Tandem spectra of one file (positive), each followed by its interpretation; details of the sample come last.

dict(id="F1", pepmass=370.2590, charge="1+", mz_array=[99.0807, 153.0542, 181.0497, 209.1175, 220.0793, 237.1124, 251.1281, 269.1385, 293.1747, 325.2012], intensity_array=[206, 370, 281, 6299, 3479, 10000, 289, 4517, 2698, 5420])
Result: Ion formula C20H36NO5+; adduct and structure open. A better scan would help confirm this. RT = 293 s.
Chance of each structure for C20H32O5 [M+NH4]+: PGI2, CCCCCC(O)C=CC1C(O)CC2OC(=CCCCC(=O)O)CC21: 0.14; Prostaglandin E2, CCCCCC(O)C=CC1C(O)CC(=O)C1CC=CCCCC(=O)O: 0.09; CC(C)(C)OC(=O)OC12CC3CC(C1)CC(C(=O)OC(C)(C)C)(C3)C2: 0.03; none of these: 0.74
Peaks: 209.1175 C12H17O3+ (loss of C8H19NO2); 269.1385 C14H21O5+ (loss of C6H15N); 293.1747 C17H25O4+ (loss of C3H11NO); 325.2012 C18H29O5+ (loss of C2H7N)

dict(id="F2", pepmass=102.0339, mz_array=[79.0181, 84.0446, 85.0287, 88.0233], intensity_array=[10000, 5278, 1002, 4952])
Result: Not annotated. RT = 298 s

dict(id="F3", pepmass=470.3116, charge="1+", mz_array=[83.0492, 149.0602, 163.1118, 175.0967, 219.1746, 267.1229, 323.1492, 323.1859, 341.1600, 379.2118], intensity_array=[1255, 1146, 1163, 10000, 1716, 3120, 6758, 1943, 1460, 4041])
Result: Likely formula C25H40O7 ([M+NH4]+, ion C25H44NO7+). RT = 299 s.
Chance of each structure for C25H40O7 [M+NH4]+: CCC(=O)OCC(CO)(CO)COC(=O)CCc1cc(C(C)(C)C)c(O)c(C(C)(C)C)c1 (in silico): 0.20; none of these: 0.80
Peaks: 83.0492 C5H7O+; 149.0602 C9H9O2+; 163.1118 C11H15O+; 175.0967 C8H15O4+; 219.1746 C15H23O+; 267.1229 C14H19O5+; 323.1859 C18H27O5+ (loss of C7H17NO2); 341.1600 C17H25O7+ (loss of C8H19N)

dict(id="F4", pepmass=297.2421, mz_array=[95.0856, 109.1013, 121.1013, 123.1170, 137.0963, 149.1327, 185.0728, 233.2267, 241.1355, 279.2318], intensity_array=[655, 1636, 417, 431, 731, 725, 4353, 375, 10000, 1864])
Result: Likely formula C18H32O3 ([M+H]+, ion C18H33O3+). Much of the strong signal is not assigned to this ion. RT = 303 s

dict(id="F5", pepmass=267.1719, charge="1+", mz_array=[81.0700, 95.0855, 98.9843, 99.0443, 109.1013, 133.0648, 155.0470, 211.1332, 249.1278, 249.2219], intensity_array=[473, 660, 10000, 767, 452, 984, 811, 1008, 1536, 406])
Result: Tentatively Tributyl phosphate, CCCCOP(=O)(OCCCC)OCCCC or a related isomer (C12H27O4P, [M+H]+). Likely class: Organic phosphoric acids and derivatives. RT = 304 s.
Chance of each structure for C12H27O4P [M+H]+: Tributyl phosphate, CCCCOP(=O)(OCCCC)OCCCC: 0.45; Triisobutyl phosphate, CC(C)COP(=O)(OCC(C)C)OCC(C)C: 0.05; none of these: 0.50
Peaks: 81.0700 C6H9+ (loss of C6H19O4P); 95.0855 C7H11+ (loss of C5H17O4P); 98.9843 H4O4P+ (loss of C12H24); 109.1013 C8H13+ (loss of C4H15O4P); 155.0470 C4H12O4P+ (loss of C8H16)

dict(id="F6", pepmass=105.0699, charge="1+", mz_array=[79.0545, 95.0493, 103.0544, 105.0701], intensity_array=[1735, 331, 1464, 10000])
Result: Ion formula C8H9+; adduct and structure open. RT = 307 s

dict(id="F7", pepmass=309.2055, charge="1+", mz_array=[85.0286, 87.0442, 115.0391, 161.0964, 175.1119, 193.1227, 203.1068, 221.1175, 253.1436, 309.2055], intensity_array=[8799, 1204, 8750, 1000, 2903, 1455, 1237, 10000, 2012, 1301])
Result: Likely formula C18H28O4 ([M+H]+, ion C18H29O4+). RT = 308 s.
Peaks: 85.0286 C4H5O2+; 87.0442 C4H7O2+; 115.0391 C5H7O3+ (loss of C13H22O); 161.0964 C11H13O+ (loss of C7H16O3); 175.1119 C12H15O+ (loss of C6H14O3); 193.1227 C12H17O2+ (loss of C6H12O2); 221.1175 C13H17O3+ (loss of C5H12O); 253.1436 C14H21O4+ (loss of C4H8); 309.2055 C18H29O4+ (precursor)

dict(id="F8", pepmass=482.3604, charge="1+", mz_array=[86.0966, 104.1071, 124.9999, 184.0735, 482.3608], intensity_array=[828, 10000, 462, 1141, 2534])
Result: Probably LPC O-16:0, C24H52NO6P, as [M+H]+. RT = 310 s.
Peaks: 86.0966 C5H12N+; 104.1071 C5H14NO+; 124.9999 C2H6O4P+; 184.0735 C5H15NO4P+; 482.3608 C24H53NO6P+ (precursor)

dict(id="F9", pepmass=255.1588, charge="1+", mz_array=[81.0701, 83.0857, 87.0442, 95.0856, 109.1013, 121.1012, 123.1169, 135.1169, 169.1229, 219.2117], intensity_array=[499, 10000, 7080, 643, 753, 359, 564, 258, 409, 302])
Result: Likely formula C14H22O4 ([M+H]+, ion C14H23O4+). RT = 313 s.
Chance of each structure for C14H22O4 [M+H]+: 6-(2-methylprop-2-enoyloxy)hexyl 2-methylprop-2-enoate, C=C(C)C(=O)OCCCCCCOC(=O)C(=C)C: 0.47; 6-but-2-enoyloxyhexyl but-2-enoate, CC=CC(=O)OCCCCCCOC(=O)C=CC: 0.13; C=C(C)C(=O)OCCC(C)CCOC(=O)C(=C)C: 0.04; none of these: 0.36
Peaks: 81.0701 C6H9+ (loss of C8H14O4); 83.0857 C6H11+ (loss of C8H12O4); 87.0442 C4H7O2+ (loss of C10H16O2); 95.0856 C7H11+ (loss of C7H12O4); 109.1013 C8H13+ (loss of C6H10O4); 123.1169 C9H15+ (loss of C5H8O4); 169.1229 C10H17O2+ (loss of C4H6O2)

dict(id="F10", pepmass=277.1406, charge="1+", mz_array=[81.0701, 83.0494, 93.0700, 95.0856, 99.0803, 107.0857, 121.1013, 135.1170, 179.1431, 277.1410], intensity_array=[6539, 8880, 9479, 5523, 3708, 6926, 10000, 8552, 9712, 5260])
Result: Likely formula C14H22O4 ([M+Na]+, ion C14H22NaO4+). A better scan would help confirm this. RT = 314 s.
Peaks: 81.0701 C6H9+ (loss of C8H13NaO4); 83.0494 C5H7O+ (loss of C9H15NaO3); 93.0700 C7H9+ (loss of C7H13NaO4); 95.0856 C7H11+ (loss of C7H11NaO4); 99.0803 C6H11O+ (loss of C8H11NaO3); 107.0857 C8H11+ (loss of C6H11NaO4); 121.1013 C9H13+ (loss of C5H9NaO4); 135.1170 C10H15+ (loss of C4H7NaO4); 179.1431 C12H19O+ (loss of C2H3NaO3); 277.1410 C14H22NaO4+ (precursor)

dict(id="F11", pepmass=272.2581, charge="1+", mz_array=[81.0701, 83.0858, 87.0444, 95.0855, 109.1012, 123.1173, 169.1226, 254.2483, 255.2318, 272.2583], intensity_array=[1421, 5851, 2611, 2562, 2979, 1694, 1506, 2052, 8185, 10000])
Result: Tentatively Myristoyl Ethanolamide, CCCCCCCCCCCCCC(=O)NCCO or a related isomer (C16H33NO2, [M+H]+). Likely class: Organonitrogen compounds. RT = 315 s.
Chance of each structure for C16H33NO2 [M+H]+: Myristoyl Ethanolamide, CCCCCCCCCCCCCC(=O)NCCO: 0.61; N-(3-hydroxypropyl)tridecanamide, CCCCCCCCCCCCC(=O)NCCCO: 0.08; none of these: 0.31
Peaks: 81.0701 C6H9+ (loss of C10H25NO2); 83.0858 C6H11+ (loss of C10H23NO2); 87.0444 C4H7O2+ (loss of C12H27N); 95.0855 C7H11+ (loss of C9H23NO2); 109.1012 C8H13+ (loss of C8H21NO2); 123.1173 C9H15+ (loss of C7H19NO2); 254.2483 C16H32NO+ (loss of H2O); 255.2318 C16H31O2+ (loss of NH3); 272.2583 C16H34NO2+ (precursor)

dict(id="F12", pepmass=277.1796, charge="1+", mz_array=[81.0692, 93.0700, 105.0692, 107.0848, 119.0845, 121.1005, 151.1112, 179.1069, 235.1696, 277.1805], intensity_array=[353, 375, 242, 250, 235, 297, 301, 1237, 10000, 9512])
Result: Likely formula C17H24O3 ([M+H]+, ion C17H25O3+). RT = 318 s.
Chance of each structure for C17H24O3 [M+H]+: (3,6-ditert-butyl-2-formylphenyl) acetate, CC(=O)Oc1c(C(C)(C)C)ccc(C(C)(C)C)c1C=O: 0.09; (2,6-ditert-butyl-4-formylphenyl) acetate, CC(=O)Oc1c(C(C)(C)C)cc(C=O)cc1C(C)(C)C: 0.04; CC(=O)OC=C1C=C(C(C)(C)C)C(=O)C(C(C)(C)C)=C1: 0.03; none of these: 0.84
Peaks: 179.1069 C11H15O2+ (loss of C6H10O); 235.1696 C15H23O2+ (loss of C2H2O); 277.1805 C17H25O3+ (precursor)

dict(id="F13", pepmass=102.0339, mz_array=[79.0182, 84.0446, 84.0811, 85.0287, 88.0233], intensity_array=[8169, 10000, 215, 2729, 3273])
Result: Not annotated. RT = 322 s

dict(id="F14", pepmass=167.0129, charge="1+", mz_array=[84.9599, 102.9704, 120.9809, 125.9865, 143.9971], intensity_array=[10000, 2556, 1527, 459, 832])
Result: Reads as inorganic or metal-containing ion. RT = 324 s

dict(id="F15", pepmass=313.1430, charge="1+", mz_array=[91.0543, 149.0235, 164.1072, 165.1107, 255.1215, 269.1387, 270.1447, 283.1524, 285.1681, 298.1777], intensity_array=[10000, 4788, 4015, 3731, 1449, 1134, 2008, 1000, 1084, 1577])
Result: Likely formula C19H20O4 ([M+H]+, ion C19H21O4+). RT = 327 s

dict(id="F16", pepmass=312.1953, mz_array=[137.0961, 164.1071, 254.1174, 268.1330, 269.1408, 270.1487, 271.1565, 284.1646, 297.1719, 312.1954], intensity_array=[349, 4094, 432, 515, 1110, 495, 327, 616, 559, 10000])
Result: Tentatively CC1=CC(=O)C(C(C)C)=CC1=Nc1cc(C(C)C)c(O)cc1C or a related isomer (C20H25NO2, [M+H]+). RT = 327 s.
Chance of each structure for C20H25NO2 [M+H]+: CC1=CC(=O)C(C(C)C)=CC1=Nc1cc(C(C)C)c(O)cc1C: 0.41; none of these: 0.59
Peaks: 137.0961 C9H13O+ (loss of C11H13NO); 164.1071 C10H14NO+ (loss of C10H12O); 254.1174 C16H16NO2+ (loss of C4H10); 268.1330 C17H18NO2+ (loss of C3H8); 269.1408 C17H19NO2+•; 270.1487 C17H20NO2+ (loss of C3H6); 284.1646 C18H22NO2+ (loss of C2H4); 297.1719 C19H23NO2+•; 312.1954 C20H26NO2+ (precursor)

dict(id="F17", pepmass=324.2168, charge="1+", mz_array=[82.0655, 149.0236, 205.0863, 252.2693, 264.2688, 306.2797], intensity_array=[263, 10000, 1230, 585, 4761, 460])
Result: Tentatively 2-O-(3-methylbutyl) 1-O-pentyl benzene-1,2-dicarboxylate, CCCCCOC(=O)c1ccccc1C(=O)OCCC(C)C or a related isomer (C18H26O4, [M+NH4]+). RT = 329 s.
Peaks: 149.0236 C8H5O3+ (loss of C10H25NO)

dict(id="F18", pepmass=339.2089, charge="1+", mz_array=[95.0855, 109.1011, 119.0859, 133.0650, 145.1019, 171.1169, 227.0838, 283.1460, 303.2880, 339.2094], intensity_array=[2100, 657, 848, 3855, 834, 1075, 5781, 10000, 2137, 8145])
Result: Candidate ion formulas, none certain: C20H32ClO2+ 0.10. Precursor loses C4H8 to 283.1460. Fragments with one fitting formula: 171.1169 C13H15+, 145.1019 C11H13+, 119.0859 C9H11+, 109.1011 C8H13+, 95.0855 C7H11+. RT = 330 s

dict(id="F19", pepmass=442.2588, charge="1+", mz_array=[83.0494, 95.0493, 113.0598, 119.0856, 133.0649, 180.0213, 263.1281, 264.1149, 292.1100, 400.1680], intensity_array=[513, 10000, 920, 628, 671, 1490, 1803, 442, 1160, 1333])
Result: Ion formula probably C26H36NO5+. A better scan would help confirm this. RT = 331 s.
Peaks: 83.0494 C5H7O+; 95.0493 C6H7O+; 113.0598 C6H9O2+; 119.0856 C9H11+; 133.0649 C9H9O+; 263.1281 C15H19O4+ (loss of C11H17NO)

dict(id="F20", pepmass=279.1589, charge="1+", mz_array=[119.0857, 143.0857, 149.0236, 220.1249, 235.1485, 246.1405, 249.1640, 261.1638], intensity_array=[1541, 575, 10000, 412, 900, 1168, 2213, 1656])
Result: Tentatively Dibutyl phthalate, CCCCOC(=O)c1ccccc1C(=O)OCCCC or a related isomer (C16H22O4, [M+H]+). Likely class: Benzene and substituted derivatives. RT = 333 s.
Chance of each structure for C16H22O4 [M+H]+: Dibutyl phthalate, CCCCOC(=O)c1ccccc1C(=O)OCCCC: 0.19; Octyl hydrogen phthalate, CCCCCCCCOC(=O)c1ccccc1C(=O)O: 0.03; none of these: 0.78
Peaks: 119.0857 C9H11+ (loss of C7H12O4); 143.0857 C11H11+ (loss of C5H12O4); 149.0236 C8H5O3+ (loss of C8H18O)

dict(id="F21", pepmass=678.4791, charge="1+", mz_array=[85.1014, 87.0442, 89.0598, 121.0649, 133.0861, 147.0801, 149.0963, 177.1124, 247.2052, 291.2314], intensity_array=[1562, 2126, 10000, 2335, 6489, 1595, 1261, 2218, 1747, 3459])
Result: Tentatively CCCCCCCCCc1ccc(OCCOCCOCCOCCOCCOCCOCCOCCOCCOCCO)cc1 or a related isomer (C35H64O11, [M+NH4]+). Likely class: Phenol ethers. RT = 334 s.
Chance of each structure for C35H64O11 [M+NH4]+: CCCCCCCCCc1ccc(OCCOCCOCCOCCOCCOCCOCCOCCOCCOCCO)cc1: 0.18; CCCCCCC(C)(C)c1ccc(OCCOCCOCCOCCOCCOCCOCCOCCOCCOCCO)cc1: 0.14; CC(C)CC(C)CC(C)c1ccc(OCCOCCOCCOCCOCCOCCOCCOCCOCCOCCO)cc1: 0.06; none of these: 0.62
Peaks: 85.1014 C6H13+; 87.0442 C4H7O2+; 89.0598 C4H9O2+; 121.0649 C8H9O+; 133.0861 C6H13O3+; 147.0801 C10H11O+; 149.0963 C10H13O+; 177.1124 C8H17O4+; 247.2052 C17H27O+; 291.2314 C19H31O2+

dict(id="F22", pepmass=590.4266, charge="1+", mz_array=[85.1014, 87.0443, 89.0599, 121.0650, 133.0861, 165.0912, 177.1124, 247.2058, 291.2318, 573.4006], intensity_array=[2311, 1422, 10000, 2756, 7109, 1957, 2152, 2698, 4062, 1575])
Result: Tentatively CCCCCCCCCc1ccc(OCCOCCOCCOCCOCCOCCOCCOCCO)cc1 or a related isomer (C31H56O9, [M+NH4]+). Likely class: Phenol ethers. RT = 335 s.
Chance of each structure for C31H56O9 [M+NH4]+: CCCCCCCCCc1ccc(OCCOCCOCCOCCOCCOCCOCCOCCO)cc1: 0.30; CCCCCCC(C)(C)c1ccc(OCCOCCOCCOCCOCCOCCOCCOCCO)cc1: 0.20; none of these: 0.50
Peaks: 85.1014 C6H13+; 87.0443 C4H7O2+; 121.0650 C8H9O+; 165.0912 C10H13O2+; 247.2058 C17H27O+; 291.2318 C19H31O2+; 573.4006 C31H57O9+ (loss of NH3)

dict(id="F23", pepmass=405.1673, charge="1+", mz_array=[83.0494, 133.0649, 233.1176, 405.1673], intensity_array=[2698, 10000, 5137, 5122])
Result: Ion formula probably C23H26NaO5+. A better scan would help confirm this. RT = 336 s.
Chance of each structure for C23H26O5 [M+Na]+: COc1ccc(C2CC(=O)c3c(OC)cc(OC)c(CC=C(C)C)c3O2)cc1: 0.13; none of these: 0.87
Peaks: 83.0494 C5H7O+; 133.0649 C9H9O+; 233.1176 C14H17O3+ (loss of C9H9NaO2); 405.1673 C23H26NaO5+ (precursor)

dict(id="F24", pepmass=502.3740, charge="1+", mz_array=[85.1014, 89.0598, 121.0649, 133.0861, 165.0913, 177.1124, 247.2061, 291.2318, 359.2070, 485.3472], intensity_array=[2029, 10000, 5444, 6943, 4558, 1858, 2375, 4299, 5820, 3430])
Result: Tentatively CCCCCCCCCc1ccc(OCCOCCOCCOCCOCCOCCO)cc1 or a related isomer (C27H48O7, [M+NH4]+). Likely class: Benzene and substituted derivatives. RT = 337 s.
Chance of each structure for C27H48O7 [M+NH4]+: CCCCCCC(C)(C)c1ccc(OCCOCCOCCOCCOCCOCCO)cc1: 0.21; CCCCCCCCCc1ccc(OCCOCCOCCOCCOCCOCCO)cc1: 0.14; none of these: 0.65
Peaks: 85.1014 C6H13+; 121.0649 C8H9O+; 165.0913 C10H13O2+; 247.2061 C17H27O+; 359.2070 C18H31O7+ (loss of C9H21N); 485.3472 C27H49O7+ (loss of NH3)

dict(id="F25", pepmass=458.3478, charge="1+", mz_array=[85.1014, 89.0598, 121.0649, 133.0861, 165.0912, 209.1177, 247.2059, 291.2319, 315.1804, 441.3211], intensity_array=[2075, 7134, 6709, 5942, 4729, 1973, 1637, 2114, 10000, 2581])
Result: Tentatively CCCCCCCCCc1ccc(OCCOCCOCCOCCOCCO)cc1 or a related isomer (C25H44O6, [M+NH4]+). Likely class: Benzene and substituted derivatives. RT = 338 s.
Chance of each structure for C25H44O6 [M+NH4]+: CCCCCCC(C)(C)c1ccc(OCCOCCOCCOCCOCCO)cc1: 0.28; CCCCCCCCCc1ccc(OCCOCCOCCOCCOCCO)cc1: 0.14; none of these: 0.58
Peaks: 85.1014 C6H13+; 121.0649 C8H9O+; 165.0912 C10H13O2+; 209.1177 C12H17O3+; 247.2059 C17H27O+; 315.1804 C16H27O6+ (loss of C9H21N); 441.3211 C25H45O6+ (loss of NH3)

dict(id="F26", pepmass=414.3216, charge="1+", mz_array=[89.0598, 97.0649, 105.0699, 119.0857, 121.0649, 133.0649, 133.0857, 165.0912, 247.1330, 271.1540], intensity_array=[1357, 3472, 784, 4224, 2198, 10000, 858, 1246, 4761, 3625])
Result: Likely formula C23H40O5 ([M+NH4]+, ion C23H44NO5+). Likely class: Phenol ethers. RT = 338 s.
Chance of each structure for C23H40O5 [M+NH4]+: nonoxynol 4, CCCCCCCCCc1ccc(OCCOCCOCCOCCO)cc1: 0.28; CCCCCCC(C)(C)c1ccc(OCCOCCOCCOCCO)cc1: 0.24; none of these: 0.48
Peaks: 97.0649 C6H9O+; 105.0699 C8H9+; 119.0857 C9H11+; 121.0649 C8H9O+; 133.0649 C9H9O+; 165.0912 C10H13O2+; 271.1540 C14H23O5+ (loss of C9H21N)

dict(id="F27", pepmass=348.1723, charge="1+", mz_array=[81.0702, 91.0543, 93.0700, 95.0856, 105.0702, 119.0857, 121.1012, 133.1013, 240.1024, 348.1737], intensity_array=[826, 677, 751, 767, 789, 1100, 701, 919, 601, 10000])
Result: Ion formula probably C20H27ClNO2+. A better scan would help confirm this. RT = 339 s.
Peaks: 81.0702 C6H9+; 91.0543 C7H7+; 93.0700 C7H9+; 95.0856 C7H11+; 105.0702 C8H9+; 119.0857 C9H11+; 121.1012 C9H13+; 133.1013 C10H13+; 348.1737 C20H27ClNO2+ (precursor)

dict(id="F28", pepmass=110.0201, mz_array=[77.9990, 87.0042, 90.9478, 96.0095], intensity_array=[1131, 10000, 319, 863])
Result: Likely magnesium adduct ion: MgC2H4N3O+. A better scan would help confirm this. RT = 339 s

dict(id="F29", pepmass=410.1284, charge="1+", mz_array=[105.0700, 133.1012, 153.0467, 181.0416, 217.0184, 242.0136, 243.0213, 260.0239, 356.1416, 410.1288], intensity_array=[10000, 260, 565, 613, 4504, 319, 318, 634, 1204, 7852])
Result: Likely formula C21H25Cl2NO3 ([M+H]+, ion C21H26Cl2NO3+). RT = 339 s.
Peaks: 105.0700 C8H9+; 153.0467 C9H10Cl+; 181.0416 C10H10ClO+; 217.0184 C10H11Cl2O+ (loss of C11H15NO2); 260.0239 C11H12Cl2NO2+ (loss of C10H14O); 356.1416 C21H23ClNO2+ (loss of H3ClO); 410.1288 C21H26Cl2NO3+ (precursor)

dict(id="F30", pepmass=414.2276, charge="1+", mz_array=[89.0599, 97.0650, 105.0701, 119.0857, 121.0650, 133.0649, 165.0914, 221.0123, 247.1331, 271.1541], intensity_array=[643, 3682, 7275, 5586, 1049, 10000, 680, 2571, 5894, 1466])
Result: Likely formula C24H28O5 ([M+NH4]+, ion C24H32NO5+). RT = 339 s.
Peaks: 97.0650 C6H9O+; 105.0701 C8H9+; 119.0857 C9H11+; 121.0650 C8H9O+; 133.0649 C9H9O+; 165.0914 C10H13O2+; 247.1331 C15H19O3+ (loss of C9H13NO2); 271.1541 C14H23O5+ (loss of C10H9N)

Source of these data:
Sample origin: Homo sapiens
MS platform: Q Exactive
Study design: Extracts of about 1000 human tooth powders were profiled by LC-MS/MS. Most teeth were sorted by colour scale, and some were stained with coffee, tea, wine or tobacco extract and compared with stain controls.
Extract: methanol-water (1:1)
Method: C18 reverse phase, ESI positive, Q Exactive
Material: tooth powder
Clinical group: no disease reported
Project: phase2 1000 teeth
Repository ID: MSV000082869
